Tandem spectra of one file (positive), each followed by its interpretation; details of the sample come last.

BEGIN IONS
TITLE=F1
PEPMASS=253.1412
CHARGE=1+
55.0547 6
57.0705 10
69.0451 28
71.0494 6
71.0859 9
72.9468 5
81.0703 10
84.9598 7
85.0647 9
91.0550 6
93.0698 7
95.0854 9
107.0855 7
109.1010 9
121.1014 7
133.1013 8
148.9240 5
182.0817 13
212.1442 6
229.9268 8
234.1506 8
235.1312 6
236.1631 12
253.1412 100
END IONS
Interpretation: Ion formula C12H22NaO4+; adduct and structure open. This ion alone may not settle the call. tR 4.2 min.
Fragment ions: 55.0547 = C4H7+ | 57.0705 = C4H9+ | 71.0859 = C5H11+ | 81.0703 = C6H9+ | 85.0647 = C5H9O+ | 91.0550 = C7H7+ | 93.0698 = C7H9+ | 95.0854 = C7H11+ | 107.0855 = C8H11+ | 109.1010 = C8H13+ | 121.1014 = C9H13+ | 133.1013 = C10H13+ | 235.1312 = C12H20NaO3+ (H2O lost) | 253.1412 = C12H22NaO4+ precursor

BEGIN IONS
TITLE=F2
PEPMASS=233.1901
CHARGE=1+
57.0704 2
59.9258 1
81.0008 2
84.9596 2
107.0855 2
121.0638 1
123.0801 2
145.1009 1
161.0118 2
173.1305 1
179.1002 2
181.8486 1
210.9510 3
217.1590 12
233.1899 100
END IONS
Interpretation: Best ion formula, uncertain: C16H25O+. Possibly formed in the source. tR 4.3 min.
Fragment ions: 57.0704 = C4H9+ | 107.0855 = C8H11+ | 121.0638 = C8H9O+ | 123.0801 = C8H11O+ | 145.1009 = C11H13+ (C5H12O lost) | 217.1590 = C15H21O+ (CH4 lost) | 233.1899 = C16H25O+ precursor

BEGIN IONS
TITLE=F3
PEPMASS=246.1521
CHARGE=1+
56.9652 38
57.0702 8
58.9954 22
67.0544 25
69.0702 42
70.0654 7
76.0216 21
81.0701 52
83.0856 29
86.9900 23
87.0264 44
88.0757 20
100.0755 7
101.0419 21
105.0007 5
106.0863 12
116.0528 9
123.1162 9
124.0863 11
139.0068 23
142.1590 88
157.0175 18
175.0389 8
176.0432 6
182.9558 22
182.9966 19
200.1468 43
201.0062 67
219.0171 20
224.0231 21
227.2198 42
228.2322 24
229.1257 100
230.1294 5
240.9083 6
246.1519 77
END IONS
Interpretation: Tentatively 2-octyl-1,3-thiazolidine-4-carboxylic acid, CCCCCCCCC1NC(C(=O)O)CS1 (C12H23NO2S, [M+H]+). Class: Carboxylic acids and derivatives. tR 4.4 min.
Possible structures for C12H23NO2S [M+H]+ (probability): 65% 2-octyl-1,3-thiazolidine-4-carboxylic acid, CCCCCCCCC1NC(C(=O)O)CS1 | 35% other
Fragment ions: 57.0702 = C4H9+ | 58.9954 = C2H3S+ | 67.0544 = C5H7+ | 69.0702 = C5H9+ | 70.0654 = C4H8N+ | 76.0216 = C2H6NS+ | 81.0701 = C6H9+ | 83.0856 = C6H11+ | 86.9900 = C3H3OS+ | 87.0264 = C4H7S+ | 88.0757 = C4H10NO+ | 100.0755 = C5H10NO+ | 101.0419 = C5H9S+ | 105.0007 = C3H5O2S+ | 106.0863 = C4H12NO2+ | 116.0528 = C5H10NS+ | 123.1162 = C9H15+ | 142.1590 = C9H20N+ | 200.1468 = C11H22NS+ (CH2O2 lost) | 229.1257 = C12H21O2S+ (NH3 lost) | 246.1519 = C12H24NO2S+ precursor

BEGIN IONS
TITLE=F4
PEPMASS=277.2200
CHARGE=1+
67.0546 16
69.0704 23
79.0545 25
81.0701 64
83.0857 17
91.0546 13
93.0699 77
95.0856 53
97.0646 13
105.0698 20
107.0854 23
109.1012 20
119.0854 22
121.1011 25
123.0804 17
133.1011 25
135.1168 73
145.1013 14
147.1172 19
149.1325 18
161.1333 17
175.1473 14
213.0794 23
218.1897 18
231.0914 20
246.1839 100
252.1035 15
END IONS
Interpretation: Fragments with one fitting formula: 69.0704 C5H9+, 67.0546 C5H7+. tR 4.4 min.

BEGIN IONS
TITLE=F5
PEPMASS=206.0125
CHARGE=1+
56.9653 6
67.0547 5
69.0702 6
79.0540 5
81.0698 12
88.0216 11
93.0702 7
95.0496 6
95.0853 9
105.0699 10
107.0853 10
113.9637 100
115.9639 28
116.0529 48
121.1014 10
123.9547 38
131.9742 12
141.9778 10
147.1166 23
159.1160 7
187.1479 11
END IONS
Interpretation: Fragments with one fitting formula: 67.0547 C5H7+. tR 4.5 min.

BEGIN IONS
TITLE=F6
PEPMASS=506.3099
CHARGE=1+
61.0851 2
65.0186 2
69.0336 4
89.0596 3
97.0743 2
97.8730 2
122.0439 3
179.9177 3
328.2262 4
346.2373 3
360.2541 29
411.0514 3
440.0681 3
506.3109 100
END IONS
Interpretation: Best ion formula, uncertain: C28H44NO7+. This scan alone may not settle the call. tR 4.5 min.
Fragment ions: 69.0336 = C4H5O+ | 122.0439 = C3H8NO4+ | 328.2262 = C21H30NO2+ | 346.2373 = C21H32NO3+ | 360.2541 = C22H34NO3+ | 506.3109 = C28H44NO7+ precursor

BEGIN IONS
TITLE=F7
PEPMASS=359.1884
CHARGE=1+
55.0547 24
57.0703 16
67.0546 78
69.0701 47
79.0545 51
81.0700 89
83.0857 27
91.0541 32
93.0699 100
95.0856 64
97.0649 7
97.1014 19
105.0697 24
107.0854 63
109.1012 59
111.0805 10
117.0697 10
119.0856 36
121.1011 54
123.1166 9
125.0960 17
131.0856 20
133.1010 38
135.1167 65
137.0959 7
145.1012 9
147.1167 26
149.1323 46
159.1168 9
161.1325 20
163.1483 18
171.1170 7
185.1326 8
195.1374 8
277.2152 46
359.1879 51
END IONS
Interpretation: Fragments with one fitting formula: 171.1170 C13H15+, 163.1483 C12H19+, 161.1325 C12H17+, 159.1168 C12H15+, 149.1323 C11H17+, 147.1167 C11H15+, 145.1012 C11H13+, 137.0959 C9H13O+, 135.1167 C10H15+, 133.1010 C10H13+, 131.0856 C10H11+, 125.0960 C8H13O+, 123.1166 C9H15+, 121.1011 C9H13+, 119.0856 C9H11+, 117.0697 C9H9+, 111.0805 C7H11O+, 109.1012 C8H13+, 107.0854 C8H11+, 105.0697 C8H9+, 97.1014 C7H13+, 97.0649 C6H9O+, 95.0856 C7H11+, 93.0699 C7H9+, 91.0541 C7H7+, 83.0857 C6H11+, 81.0700 C6H9+, 79.0545 C6H7+, 69.0701 C5H9+, 67.0546 C5H7+, 57.0703 C4H9+, 55.0547 C4H7+. Commonly read as 91.0541 (benzyl or tropylium), though other structures fit. Ranked ion formulas (unconfirmed): C18H31O5S+ 0.43; C21H28ClN2O+ 0.17. tR 4.5 min.

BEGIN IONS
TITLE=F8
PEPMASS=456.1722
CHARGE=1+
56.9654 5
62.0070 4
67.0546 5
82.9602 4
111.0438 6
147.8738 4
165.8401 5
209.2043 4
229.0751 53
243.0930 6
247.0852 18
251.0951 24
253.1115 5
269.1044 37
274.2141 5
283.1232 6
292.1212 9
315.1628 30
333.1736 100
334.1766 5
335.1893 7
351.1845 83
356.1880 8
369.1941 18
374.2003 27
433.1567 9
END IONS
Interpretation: Fragments with one fitting formula: 111.0438 C6H7O2+. Ranked ion formulas (unconfirmed): C20H31N3O5PS+ 0.10. tR 4.5 min.

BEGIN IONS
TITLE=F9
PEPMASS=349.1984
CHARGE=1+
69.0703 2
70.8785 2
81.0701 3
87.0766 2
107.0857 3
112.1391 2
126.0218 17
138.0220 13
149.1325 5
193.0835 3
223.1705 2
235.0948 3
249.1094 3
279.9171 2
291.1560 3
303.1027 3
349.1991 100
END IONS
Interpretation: Fragments with one fitting formula: 149.1325 C11H17+, 107.0857 C8H11+, 81.0701 C6H9+, 69.0703 C5H9+. tR 4.5 min.

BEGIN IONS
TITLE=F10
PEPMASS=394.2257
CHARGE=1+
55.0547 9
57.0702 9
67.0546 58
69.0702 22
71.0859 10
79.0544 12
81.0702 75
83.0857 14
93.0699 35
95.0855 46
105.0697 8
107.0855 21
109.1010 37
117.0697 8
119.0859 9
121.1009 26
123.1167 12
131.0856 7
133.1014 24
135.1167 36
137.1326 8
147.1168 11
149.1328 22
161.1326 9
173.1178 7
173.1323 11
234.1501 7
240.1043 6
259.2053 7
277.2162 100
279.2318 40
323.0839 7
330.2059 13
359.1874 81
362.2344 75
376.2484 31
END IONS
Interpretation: Fragments with one fitting formula: 173.1323 C13H17+, 173.1178 C9H17O3+, 161.1326 C12H17+, 149.1328 C11H17+, 147.1168 C11H15+, 137.1326 C10H17+, 135.1167 C10H15+, 133.1014 C10H13+, 131.0856 C10H11+, 123.1167 C9H15+, 121.1009 C9H13+, 119.0859 C9H11+, 117.0697 C9H9+, 109.1010 C8H13+, 107.0855 C8H11+, 105.0697 C8H9+, 95.0855 C7H11+, 93.0699 C7H9+, 83.0857 C6H11+, 81.0702 C6H9+, 79.0544 C6H7+, 71.0859 C5H11+, 69.0702 C5H9+, 67.0546 C5H7+, 57.0702 C4H9+, 55.0547 C4H7+. Ranked ion formulas (unconfirmed): C21H33ClN3O2+ 0.09. tR 4.5 min.

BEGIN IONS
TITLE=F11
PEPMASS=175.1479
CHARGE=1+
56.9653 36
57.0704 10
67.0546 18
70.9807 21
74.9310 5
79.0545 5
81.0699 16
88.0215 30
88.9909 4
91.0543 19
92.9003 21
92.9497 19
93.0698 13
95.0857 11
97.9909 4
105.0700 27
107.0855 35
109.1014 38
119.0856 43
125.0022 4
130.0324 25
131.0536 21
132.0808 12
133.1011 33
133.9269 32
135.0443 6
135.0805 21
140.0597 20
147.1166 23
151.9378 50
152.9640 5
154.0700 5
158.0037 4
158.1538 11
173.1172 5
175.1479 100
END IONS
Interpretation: Ion formula C13H19+; adduct and structure open. Possibly formed in the source. tR 4.6 min.

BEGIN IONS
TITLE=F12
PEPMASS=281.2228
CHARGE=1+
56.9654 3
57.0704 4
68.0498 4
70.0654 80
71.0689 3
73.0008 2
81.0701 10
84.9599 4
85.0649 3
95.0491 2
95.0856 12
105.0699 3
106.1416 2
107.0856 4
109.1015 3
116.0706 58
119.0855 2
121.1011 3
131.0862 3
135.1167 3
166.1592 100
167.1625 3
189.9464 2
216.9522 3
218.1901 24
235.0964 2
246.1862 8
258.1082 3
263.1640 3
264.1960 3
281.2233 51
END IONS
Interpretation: Best ion formula, uncertain: C16H29N2O2+. Class: Carboxylic acids and derivatives. tR 4.6 min.
Fragment ions: 68.0498 = C4H6N+ | 70.0654 = C4H8N+ | 81.0701 = C6H9+ | 95.0856 = C7H11+ | 107.0856 = C8H11+ | 116.0706 = C5H10NO2+ | 166.1592 = C11H20N+ | 218.1901 = C15H24N+ (CH5NO2 lost) | 246.1862 = C16H24NO+ (H2O + NH3 lost) | 281.2233 = C16H29N2O2+ precursor

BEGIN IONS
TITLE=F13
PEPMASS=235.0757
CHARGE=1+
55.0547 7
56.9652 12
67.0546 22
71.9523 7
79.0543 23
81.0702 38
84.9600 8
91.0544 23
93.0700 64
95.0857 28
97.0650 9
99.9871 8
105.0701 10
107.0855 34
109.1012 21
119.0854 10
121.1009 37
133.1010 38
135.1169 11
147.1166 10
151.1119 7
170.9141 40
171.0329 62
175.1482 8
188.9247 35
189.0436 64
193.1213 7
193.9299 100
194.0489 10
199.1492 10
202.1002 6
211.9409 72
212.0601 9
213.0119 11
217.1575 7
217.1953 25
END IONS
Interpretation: Fragments with one fitting formula: 97.0650 C6H9O+, 95.0857 C7H11+, 93.0700 C7H9+, 81.0702 C6H9+, 79.0543 C6H7+, 67.0546 C5H7+, 55.0547 C4H7+. tR 4.7 min.

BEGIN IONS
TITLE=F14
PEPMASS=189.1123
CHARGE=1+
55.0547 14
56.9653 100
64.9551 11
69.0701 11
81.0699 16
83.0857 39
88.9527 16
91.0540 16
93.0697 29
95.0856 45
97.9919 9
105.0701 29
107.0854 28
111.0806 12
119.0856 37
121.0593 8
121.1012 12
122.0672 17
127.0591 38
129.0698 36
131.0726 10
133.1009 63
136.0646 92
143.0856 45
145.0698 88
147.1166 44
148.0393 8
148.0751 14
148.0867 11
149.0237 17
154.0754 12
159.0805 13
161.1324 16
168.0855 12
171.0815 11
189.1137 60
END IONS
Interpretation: Ion formula C9H17O4+; adduct and structure open. This scan alone may not settle the call. Much of the strong signal is not assigned to this ion. tR 4.7 min.

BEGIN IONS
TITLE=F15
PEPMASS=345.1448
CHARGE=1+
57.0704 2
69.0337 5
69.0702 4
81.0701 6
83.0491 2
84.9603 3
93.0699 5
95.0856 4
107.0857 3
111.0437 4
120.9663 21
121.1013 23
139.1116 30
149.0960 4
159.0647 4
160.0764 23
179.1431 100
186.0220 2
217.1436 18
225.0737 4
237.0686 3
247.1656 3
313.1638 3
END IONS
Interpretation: Fragments with one fitting formula: 139.1116 C9H15O+, 121.1013 C9H13+, 81.0701 C6H9+, 69.0337 C4H5O+. Ranked ion formulas (unconfirmed): C18H21N2O5+ 0.19. tR 4.7 min.

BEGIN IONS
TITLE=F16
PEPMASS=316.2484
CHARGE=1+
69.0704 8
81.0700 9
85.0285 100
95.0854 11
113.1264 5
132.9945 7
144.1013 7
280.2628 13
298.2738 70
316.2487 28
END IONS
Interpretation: Ion formula C17H34NO4+; adduct and structure open. This scan alone may not settle the call. tR 4.7 min.
Fragment ions: 69.0704 = C5H9+ | 81.0700 = C6H9+ | 85.0285 = C4H5O2+ | 95.0854 = C7H11+ | 144.1013 = C7H14NO2+ | 316.2487 = C17H34NO4+ precursor

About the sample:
Species: Mus musculus
MS platform: Q Exactive
Preparation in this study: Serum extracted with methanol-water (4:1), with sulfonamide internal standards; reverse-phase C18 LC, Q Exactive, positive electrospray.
Strain: C57BL/6N
Method: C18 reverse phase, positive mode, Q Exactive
Health: healthy
Treatment: control (no sleep deprivation)
Material: serum
Extract: methanol-water (4:1)
Project: ONR Primary - plasma
Accession: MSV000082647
